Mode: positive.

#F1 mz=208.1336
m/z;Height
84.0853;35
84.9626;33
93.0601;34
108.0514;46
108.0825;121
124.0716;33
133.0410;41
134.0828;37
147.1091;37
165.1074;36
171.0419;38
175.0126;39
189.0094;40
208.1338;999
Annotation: Tentative composition C12H18NO2+. This scan alone may not settle the call. Retention 0.6 min.

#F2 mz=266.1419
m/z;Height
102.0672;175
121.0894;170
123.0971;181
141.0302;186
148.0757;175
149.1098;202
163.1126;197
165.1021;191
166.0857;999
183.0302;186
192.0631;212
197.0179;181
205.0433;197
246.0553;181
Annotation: No confident formula. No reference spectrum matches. Retention 0.6 min.

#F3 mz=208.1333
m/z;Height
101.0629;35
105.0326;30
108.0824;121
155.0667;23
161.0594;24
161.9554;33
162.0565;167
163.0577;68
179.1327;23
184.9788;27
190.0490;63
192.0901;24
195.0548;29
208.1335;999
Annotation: Tentative composition C12H18NO2+. Retention 0.7 min.

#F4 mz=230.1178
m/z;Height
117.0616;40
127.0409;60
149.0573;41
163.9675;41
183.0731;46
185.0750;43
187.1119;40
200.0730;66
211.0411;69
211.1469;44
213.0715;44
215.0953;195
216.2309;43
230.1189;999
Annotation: Tentative composition C14H16NO2+. Retention 0.7 min.

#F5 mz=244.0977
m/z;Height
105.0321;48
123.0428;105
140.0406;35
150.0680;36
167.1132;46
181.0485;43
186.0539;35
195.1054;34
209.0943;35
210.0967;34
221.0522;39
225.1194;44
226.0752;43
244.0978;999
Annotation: Tentative composition C14H14NO3+. This scan alone may not settle the call. Retention 0.7 min.

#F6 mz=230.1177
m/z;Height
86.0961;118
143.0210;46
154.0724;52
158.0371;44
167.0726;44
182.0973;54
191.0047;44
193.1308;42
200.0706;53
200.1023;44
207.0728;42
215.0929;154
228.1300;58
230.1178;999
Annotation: Tentative composition C14H16NO2+. Retention 0.7 min.

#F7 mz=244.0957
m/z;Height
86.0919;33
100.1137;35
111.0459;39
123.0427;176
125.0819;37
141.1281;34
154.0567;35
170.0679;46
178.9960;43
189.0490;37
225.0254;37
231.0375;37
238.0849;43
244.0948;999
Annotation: Low-mass fragments fit 125.0819 C5H9N4+. No confident formula. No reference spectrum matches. Retention 0.7 min.

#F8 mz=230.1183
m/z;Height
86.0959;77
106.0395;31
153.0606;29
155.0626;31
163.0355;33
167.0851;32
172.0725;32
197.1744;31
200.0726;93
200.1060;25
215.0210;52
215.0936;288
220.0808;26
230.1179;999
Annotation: Tentative composition C14H16NO2+. This scan alone may not settle the call. Retention 0.7 min.

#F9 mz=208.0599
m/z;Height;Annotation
84.0528;113;
105.0327;85;C7H5O+
108.0810;95;C7H10N+
113.0160;91;
161.0657;107;
162.0541;999;C9H8NO2+
163.0533;284;
165.0183;95;C8H5O4+
167.0659;95;
173.0522;107;
177.0601;110;
190.0522;126;
197.0153;139;
208.0620;296;precursor
Annotation: Composition C10H10NO4+; not identified further. This scan alone may not settle the call. Confidence 0.96. Retention 0.7 min.
Structure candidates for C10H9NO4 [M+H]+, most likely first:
  2-(2,4-dihydroxy-1H-indol-3-yl)acetic acid, O=C(O)Cc1c(O)[nH]c2cccc(O)c12 (0.12)
  JS-1, O=C(O)C1Cc2cc(O)c(O)cc2C=N1 (0.04)
  not listed (0.84)

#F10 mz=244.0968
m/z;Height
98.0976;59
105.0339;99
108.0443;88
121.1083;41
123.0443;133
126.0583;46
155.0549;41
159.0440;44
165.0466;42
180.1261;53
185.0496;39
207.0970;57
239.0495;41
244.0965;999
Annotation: Likely formula C14H13NO3 ([M+H]+, ion C14H14NO3+). Retention 0.7 min.

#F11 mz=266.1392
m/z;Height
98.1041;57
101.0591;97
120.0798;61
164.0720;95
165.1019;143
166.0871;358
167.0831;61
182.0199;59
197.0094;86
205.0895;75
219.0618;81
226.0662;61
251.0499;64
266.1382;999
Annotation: Tentative composition C14H20NO4+. This scan alone may not settle the call. Retention 0.8 min.

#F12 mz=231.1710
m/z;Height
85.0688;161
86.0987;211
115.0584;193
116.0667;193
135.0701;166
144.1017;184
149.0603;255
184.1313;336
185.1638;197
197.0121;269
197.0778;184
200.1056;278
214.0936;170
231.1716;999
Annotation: Tentative composition C11H23N2O3+. This scan alone may not settle the call. Retention 0.9 min.

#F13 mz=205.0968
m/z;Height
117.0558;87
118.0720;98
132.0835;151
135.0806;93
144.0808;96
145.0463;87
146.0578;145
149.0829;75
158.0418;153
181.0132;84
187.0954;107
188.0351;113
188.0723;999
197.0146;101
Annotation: Likely formula C11H12N2O2 ([M+H]+, ion C11H13N2O2+). Retention 0.9 min.

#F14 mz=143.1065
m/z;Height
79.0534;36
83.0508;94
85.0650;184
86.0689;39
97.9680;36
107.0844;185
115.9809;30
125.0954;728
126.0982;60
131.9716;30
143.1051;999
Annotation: Mass differences fit H2O to 125.0954, 2 H2O to 107.0844. Low-mass fragments fit 85.0650 C5H9O+. Candidate ion formulas, none certain: C8H15O2+ (13% of fragment height). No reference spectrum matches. Retention 0.9 min.

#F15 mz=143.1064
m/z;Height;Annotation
83.0866;33;C6H11+
85.0658;214;C5H9O+
97.0996;108;
107.0843;196;
118.9404;35;
125.0757;38;
125.0969;605;C8H13O+
126.0974;61;
137.0259;28;
143.1067;999;precursor
Annotation: Likely formula C8H14O2 ([M+H]+, ion C8H15O2+). This scan alone may not settle the call. Confidence 0.74. Retention 0.9 min.

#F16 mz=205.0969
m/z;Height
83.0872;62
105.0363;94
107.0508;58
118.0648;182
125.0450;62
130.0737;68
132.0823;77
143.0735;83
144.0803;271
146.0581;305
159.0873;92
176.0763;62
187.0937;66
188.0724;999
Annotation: Composition C11H13N2O2+; not identified further. Retention 0.9 min.

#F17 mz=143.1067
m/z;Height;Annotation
81.0701;52;C6H9+
83.0481;31;
83.0860;129;C6H11+
85.0646;248;C5H9O+
97.1027;96;
107.0848;178;C8H11+
114.9668;41;
125.0964;729;C8H13O+
126.0986;86;
143.1061;999;precursor
Annotation: Likely formula C8H14O2 ([M+H]+, ion C8H15O2+). This scan alone may not settle the call. Confidence 0.74. Retention 1.0 min.

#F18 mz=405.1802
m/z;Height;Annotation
181.0563;234;
199.0638;318;C12H9NO2+•
217.0733;887;C12H11NO3+•
218.0769;166;
235.0860;352;C15H11N2O+
245.0681;870;C13H11NO4+•
246.0657;129;
260.1145;152;
263.0821;999;C16H11N2O2+
264.0809;308;
293.1238;129;
323.1186;135;C22H15N2O+
359.1706;230;
405.1765;247;precursor
Annotation: Tentative composition C24H25N2O4+. This scan alone may not settle the call. Confidence 0.77. Retention 1.0 min.

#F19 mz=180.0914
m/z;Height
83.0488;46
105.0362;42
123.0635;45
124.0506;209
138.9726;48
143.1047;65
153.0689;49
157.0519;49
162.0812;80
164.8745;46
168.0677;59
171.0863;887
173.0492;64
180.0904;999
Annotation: No confident formula. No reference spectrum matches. Retention 1.0 min.

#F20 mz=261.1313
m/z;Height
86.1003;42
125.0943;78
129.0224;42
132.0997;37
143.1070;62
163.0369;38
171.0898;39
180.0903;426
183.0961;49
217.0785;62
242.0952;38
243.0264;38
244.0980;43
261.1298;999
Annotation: Tentative composition C10H22NaO6+. This ion alone may not settle the call. Retention 1.0 min.

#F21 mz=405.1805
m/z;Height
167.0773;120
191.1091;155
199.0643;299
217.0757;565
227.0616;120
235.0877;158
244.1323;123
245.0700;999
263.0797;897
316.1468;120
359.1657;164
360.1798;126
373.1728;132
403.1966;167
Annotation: Tentative composition C24H25N2O4+. Retention 1.0 min.

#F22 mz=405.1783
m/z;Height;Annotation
119.0344;138;C4H7O4+
137.0567;135;
165.0786;131;C9H11NO2+•
173.0952;125;
181.0585;125;C6H10N2NaO3+
199.0603;177;C10H10NNaO2+•
217.0747;638;C13H10N2Na+
223.0876;141;C14H11N2O+
235.0838;312;C13H12N2NaO+
245.0704;999;
263.0808;910;C16H11N2O2+
359.1716;128;
403.1610;230;
405.1784;161;precursor
Annotation: Tentative composition C22H26N2NaO4+. Confidence 0.68. Retention 1.0 min.

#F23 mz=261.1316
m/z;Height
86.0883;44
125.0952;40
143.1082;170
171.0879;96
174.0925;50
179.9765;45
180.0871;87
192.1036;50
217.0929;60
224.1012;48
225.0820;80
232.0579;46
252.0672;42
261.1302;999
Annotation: Low-mass fragments fit 171.0879 C6H11N4O2+. No confident formula. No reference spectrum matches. Retention 1.0 min.

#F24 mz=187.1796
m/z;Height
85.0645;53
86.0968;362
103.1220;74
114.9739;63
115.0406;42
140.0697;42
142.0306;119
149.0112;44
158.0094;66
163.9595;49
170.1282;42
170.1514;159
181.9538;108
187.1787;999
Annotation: Low-mass fragments fit 86.0968 C5H12N+, 85.0645 C5H9O+. Commonly read as 86.0968 (leucine or isoleucine immonium), though other structures fit. No confident formula. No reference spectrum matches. Retention 1.1 min.

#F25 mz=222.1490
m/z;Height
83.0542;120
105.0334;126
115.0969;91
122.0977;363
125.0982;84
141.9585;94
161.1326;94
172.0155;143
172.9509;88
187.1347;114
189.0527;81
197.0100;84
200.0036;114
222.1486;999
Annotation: Tentative composition C13H20NO2+. Retention 1.2 min.

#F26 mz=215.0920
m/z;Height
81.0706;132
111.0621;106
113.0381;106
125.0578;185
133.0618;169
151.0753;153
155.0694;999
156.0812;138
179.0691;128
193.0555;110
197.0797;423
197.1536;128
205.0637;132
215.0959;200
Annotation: Composition C10H15O5+; not identified further. This scan alone may not settle the call. Retention 1.2 min.

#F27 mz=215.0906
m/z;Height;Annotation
123.0811;215;C8H11O+
125.0553;154;
127.0742;126;
133.0663;204;
155.0695;999;C8H11O3+
157.0473;77;
176.9929;77;
179.0698;147;C10H11O3+
179.1138;91;
182.1123;105;
184.0749;105;
197.0807;391;C10H13O4+
210.0861;80;
215.0889;154;
Annotation: Composition C10H15O5+; not identified further. This scan alone may not settle the call. Confidence 0.91. Retention 1.2 min.

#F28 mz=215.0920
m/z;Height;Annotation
79.0545;57;C6H7+
107.0471;57;
109.0652;100;C7H9O+
115.0408;91;
153.0948;62;
155.0429;70;
155.0704;999;C8H11O3+
156.0698;153;
161.0815;70;C7H13O4+
169.0881;55;
187.0961;57;C9H15O4+
192.0585;68;
196.0693;68;
197.0785;276;
Annotation: Composition C10H15O5+; not identified further. This scan alone may not settle the call. Confidence 0.90. Retention 1.2 min.

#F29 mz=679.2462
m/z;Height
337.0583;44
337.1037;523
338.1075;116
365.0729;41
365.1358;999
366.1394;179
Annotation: Tentative composition C35H35N8O5S+. This scan alone may not settle the call. Confidence 0.72. Retention 1.3 min.
Structure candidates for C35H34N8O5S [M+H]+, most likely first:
  [C-]#[N+]C(=Cc1cc2c(s1)-c1ccc(N(C)CCOC(=O)NCc3ccc(COc4nc(N)nc5nc[nH]c45)cc3)cc1C2(C)C)C(=O)OC (0.20)
  COC(=O)C(C#N)=Cc1cc2c(s1)-c1ccc(N(C)CCOC(=O)NCc3ccc(COc4nc(N)nc5nc[nH]c45)cc3)cc1C2(C)C (0.09)
  not listed (0.71)

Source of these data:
Sample origin: Homo sapiens
Instrument: maXis
Material: feces
Dataset: Danone fermentation study
Tags: fecal, fermentation, fermented foods
MassIVE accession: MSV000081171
